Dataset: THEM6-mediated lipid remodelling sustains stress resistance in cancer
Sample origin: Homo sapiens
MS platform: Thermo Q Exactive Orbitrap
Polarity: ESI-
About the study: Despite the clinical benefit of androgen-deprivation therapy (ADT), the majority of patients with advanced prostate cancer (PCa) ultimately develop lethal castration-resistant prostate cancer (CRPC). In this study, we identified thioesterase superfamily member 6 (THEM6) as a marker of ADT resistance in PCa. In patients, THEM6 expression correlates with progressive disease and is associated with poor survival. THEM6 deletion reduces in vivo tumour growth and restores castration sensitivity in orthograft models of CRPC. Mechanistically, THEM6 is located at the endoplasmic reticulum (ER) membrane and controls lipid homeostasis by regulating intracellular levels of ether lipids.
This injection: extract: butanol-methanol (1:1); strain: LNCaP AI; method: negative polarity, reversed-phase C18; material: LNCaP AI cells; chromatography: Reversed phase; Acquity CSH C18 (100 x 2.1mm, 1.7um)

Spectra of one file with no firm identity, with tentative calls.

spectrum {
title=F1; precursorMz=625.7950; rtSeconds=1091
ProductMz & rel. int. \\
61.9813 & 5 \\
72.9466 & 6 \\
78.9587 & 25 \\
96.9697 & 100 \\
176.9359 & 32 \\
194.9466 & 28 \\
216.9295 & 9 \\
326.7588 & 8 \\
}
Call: Reads as inorganic or metal-containing ion. (p = 0.80)

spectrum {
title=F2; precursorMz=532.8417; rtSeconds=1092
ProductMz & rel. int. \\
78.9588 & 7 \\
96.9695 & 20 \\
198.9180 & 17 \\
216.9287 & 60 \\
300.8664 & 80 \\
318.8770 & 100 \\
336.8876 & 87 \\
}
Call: Reads as inorganic or metal-containing ion. (p = 0.80)

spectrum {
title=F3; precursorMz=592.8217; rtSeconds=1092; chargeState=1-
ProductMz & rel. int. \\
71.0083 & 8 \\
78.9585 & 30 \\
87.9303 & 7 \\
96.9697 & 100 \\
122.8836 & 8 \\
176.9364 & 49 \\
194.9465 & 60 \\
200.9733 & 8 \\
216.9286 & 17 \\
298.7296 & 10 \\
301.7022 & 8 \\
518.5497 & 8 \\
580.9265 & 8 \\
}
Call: Reads as inorganic or metal-containing ion. (p = 0.80)

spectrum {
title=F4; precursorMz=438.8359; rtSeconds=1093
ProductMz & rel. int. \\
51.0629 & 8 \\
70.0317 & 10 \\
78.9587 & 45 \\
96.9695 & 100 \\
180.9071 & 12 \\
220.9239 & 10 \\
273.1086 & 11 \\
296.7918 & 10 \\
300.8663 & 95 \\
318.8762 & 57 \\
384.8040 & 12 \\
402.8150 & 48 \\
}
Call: Reads as inorganic or metal-containing ion. (p = 0.80)

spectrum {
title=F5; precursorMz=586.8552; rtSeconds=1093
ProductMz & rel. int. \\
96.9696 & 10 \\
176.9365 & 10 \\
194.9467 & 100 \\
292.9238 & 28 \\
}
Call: Reads as inorganic or metal-containing ion. (p = 0.80)

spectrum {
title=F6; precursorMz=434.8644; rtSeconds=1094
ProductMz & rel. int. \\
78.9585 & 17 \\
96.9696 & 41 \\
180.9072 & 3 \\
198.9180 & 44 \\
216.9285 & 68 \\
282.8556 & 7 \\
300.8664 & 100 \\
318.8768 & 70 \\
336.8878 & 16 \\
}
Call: Reads as inorganic or metal-containing ion. (p = 0.80)

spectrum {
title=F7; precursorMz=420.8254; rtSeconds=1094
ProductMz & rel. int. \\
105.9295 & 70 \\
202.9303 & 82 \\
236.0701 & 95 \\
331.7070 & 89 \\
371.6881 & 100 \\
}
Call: Reads as inorganic or metal-containing ion. (p = 0.65)

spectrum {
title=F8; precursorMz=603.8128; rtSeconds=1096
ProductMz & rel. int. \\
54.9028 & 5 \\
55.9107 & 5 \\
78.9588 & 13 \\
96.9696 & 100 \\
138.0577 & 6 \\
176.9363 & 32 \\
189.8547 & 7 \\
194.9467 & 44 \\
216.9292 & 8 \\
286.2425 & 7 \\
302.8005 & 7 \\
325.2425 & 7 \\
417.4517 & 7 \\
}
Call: Reads as inorganic or metal-containing ion. (p = 0.80)
